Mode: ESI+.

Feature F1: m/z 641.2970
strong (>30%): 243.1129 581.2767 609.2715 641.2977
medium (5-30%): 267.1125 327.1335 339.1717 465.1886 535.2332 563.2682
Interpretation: Best ion formula, uncertain: C36H41N4O7+. This spectrum alone may not be enough to confirm it. tR 739 s.
Peak formulas, by exact mass: 243.1129 C14H15N2O2+; 267.1125 C16H15N2O2+; 327.1335 C18H19N2O4+; 339.1717 C20H23N2O3+; 465.1886 C25H27N3O6+•; 535.2332 C32H31N4O4+; 581.2767 C34H37N4O5+ (C2H4O2 lost); 609.2715 C35H37N4O6+ (CH4O lost); 641.2977 C36H41N4O7+ (precursor)

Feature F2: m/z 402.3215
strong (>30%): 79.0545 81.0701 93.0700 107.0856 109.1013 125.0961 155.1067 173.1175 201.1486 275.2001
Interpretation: Best ion formula, uncertain: C22H44NO5+. tR 727 s.
Peak formulas, by exact mass: 79.0545 C6H7+; 81.0701 C6H9+; 93.0700 C7H9+; 107.0856 C8H11+; 109.1013 C8H13+; 125.0961 C8H13O+; 155.1067 C9H15O2+; 173.1175 C9H17O3+; 201.1486 C11H21O3+

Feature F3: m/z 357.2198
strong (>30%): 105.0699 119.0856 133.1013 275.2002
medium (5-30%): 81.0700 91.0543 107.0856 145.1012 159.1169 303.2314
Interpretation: By mass alone: 159.1169 C12H15+, 145.1012 C11H13+, 133.1013 C10H13+, 119.0856 C9H11+, 107.0856 C8H11+, 105.0699 C8H9+, 91.0543 C7H7+, 81.0700 C6H9+. Commonly read as 91.0543 (benzyl or tropylium), though other structures fit. Candidate ion formulas, none certain: C18H33N2O3S+ 0.10. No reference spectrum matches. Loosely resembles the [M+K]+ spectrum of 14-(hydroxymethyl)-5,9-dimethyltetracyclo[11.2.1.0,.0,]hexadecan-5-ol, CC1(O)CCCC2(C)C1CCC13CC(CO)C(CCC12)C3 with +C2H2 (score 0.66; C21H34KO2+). tR 732 s.

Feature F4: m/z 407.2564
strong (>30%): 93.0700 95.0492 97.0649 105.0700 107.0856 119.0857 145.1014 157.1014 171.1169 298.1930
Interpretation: Best ion formula, uncertain: C27H35O3+. tR 739 s.
Peak formulas, by exact mass: 93.0700 C7H9+; 95.0492 C6H7O+; 97.0649 C6H9O+; 105.0700 C8H9+; 107.0856 C8H11+; 119.0857 C9H11+; 145.1014 C11H13+; 157.1014 C12H13+; 171.1169 C13H15+; 298.1930 C20H26O2+•

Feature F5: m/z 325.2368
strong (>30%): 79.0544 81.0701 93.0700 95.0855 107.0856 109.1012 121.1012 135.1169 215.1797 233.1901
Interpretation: Likely the lipid MG 16:3 (C19H32O4, [M+H]+). tR 730 s.
Peak formulas, by exact mass: 79.0544 C6H7+; 81.0701 C6H9+; 93.0700 C7H9+; 95.0855 C7H11+; 107.0856 C8H11+; 109.1012 C8H13+; 121.1012 C9H13+; 135.1169 C10H15+; 215.1797 C16H23+; 233.1901 C16H25O+ (C3H8O3 lost)

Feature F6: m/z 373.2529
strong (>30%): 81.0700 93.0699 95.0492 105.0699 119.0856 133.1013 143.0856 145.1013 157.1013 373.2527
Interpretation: Best ion formula, uncertain: C27H33O+. This ion alone may not settle the call. tR 738 s.
Peak formulas, by exact mass: 81.0700 C6H9+; 93.0699 C7H9+; 95.0492 C6H7O+; 105.0699 C8H9+; 119.0856 C9H11+; 133.1013 C10H13+; 143.0856 C11H11+; 145.1013 C11H13+; 157.1013 C12H13+; 373.2527 C27H33O+ (precursor)

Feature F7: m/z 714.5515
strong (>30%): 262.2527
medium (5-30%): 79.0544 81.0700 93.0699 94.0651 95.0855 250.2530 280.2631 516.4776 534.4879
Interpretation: Tentatively the lipid HexCer 34:2;O3 (C40H75NO9, [M+H]+). tR 731 s.
Peak formulas, by exact mass: 79.0544 C6H7+; 81.0700 C6H9+; 93.0699 C7H9+; 94.0651 C6H8N+; 95.0855 C7H11+; 250.2530 C17H32N+; 262.2527 C18H32N+; 280.2631 C18H34NO+; 516.4776 C34H62NO2+; 534.4879 C34H64NO3+

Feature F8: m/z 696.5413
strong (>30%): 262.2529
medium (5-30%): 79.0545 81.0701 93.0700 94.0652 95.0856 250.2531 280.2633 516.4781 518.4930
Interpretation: Tentatively the lipid HexCer 34:3;O2 (C40H73NO8, [M+H]+). tR 739 s.
Peak formulas, by exact mass: 79.0545 C6H7+; 81.0701 C6H9+; 93.0700 C7H9+; 94.0652 C6H8N+; 95.0856 C7H11+; 250.2531 C17H32N+; 262.2529 C18H32N+; 280.2633 C18H34NO+; 516.4781 C34H62NO2+; 518.4930 C34H64NO2+

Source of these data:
Organism: Solanum lycopersicum
Acquired on: Q Exactive
Study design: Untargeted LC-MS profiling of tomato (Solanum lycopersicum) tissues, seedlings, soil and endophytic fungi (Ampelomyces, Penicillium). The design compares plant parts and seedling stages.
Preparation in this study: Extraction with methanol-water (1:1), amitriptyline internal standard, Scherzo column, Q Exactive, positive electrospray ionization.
Sample metadata: extract: methanol-water (1:1); method: Scherzo column, positive ESI, Q Exactive; material: Leaves
Project: Tomato Endophyte Positive Mode
